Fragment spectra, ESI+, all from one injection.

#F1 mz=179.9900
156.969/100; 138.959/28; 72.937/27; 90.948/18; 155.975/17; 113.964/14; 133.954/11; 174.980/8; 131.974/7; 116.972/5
Likely inorganic or metal-containing ion. (p = 0.80). Eluted at 6.4 min.

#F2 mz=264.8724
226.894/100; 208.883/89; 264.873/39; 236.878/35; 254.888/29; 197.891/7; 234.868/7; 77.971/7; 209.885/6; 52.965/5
Likely inorganic or metal-containing ion. (p = 0.80). Eluted at 6.3 min.

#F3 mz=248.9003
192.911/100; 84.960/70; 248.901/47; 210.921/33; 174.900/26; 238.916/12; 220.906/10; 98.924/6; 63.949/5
Likely inorganic or metal-containing ion. (p = 0.80). Eluted at 6.8 min.

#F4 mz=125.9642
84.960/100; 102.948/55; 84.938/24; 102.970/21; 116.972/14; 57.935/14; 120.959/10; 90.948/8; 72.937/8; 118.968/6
Likely inorganic or metal-containing ion. (p = 0.80). Eluted at 6.8 min.

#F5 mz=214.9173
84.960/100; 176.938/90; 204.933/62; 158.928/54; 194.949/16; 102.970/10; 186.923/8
Likely inorganic or metal-containing ion. (p = 0.80). Eluted at 6.9 min.

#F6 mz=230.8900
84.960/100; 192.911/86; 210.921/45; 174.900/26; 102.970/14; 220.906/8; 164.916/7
Likely inorganic or metal-containing ion. (p = 0.80). Eluted at 6.7 min.

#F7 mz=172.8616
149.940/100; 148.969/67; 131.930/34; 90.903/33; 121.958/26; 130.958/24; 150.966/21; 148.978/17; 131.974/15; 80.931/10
Likely inorganic or metal-containing ion. (p = 0.80). Eluted at 6.2 min.

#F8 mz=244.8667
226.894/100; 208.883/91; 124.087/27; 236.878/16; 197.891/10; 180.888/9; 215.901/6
Likely inorganic or metal-containing ion. (p = 0.80). Eluted at 6.2 min.

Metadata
Mass spectrometer: Q Exactive
Method: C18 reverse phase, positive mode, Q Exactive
Run type: blank
Title: ONR Primary - plasma
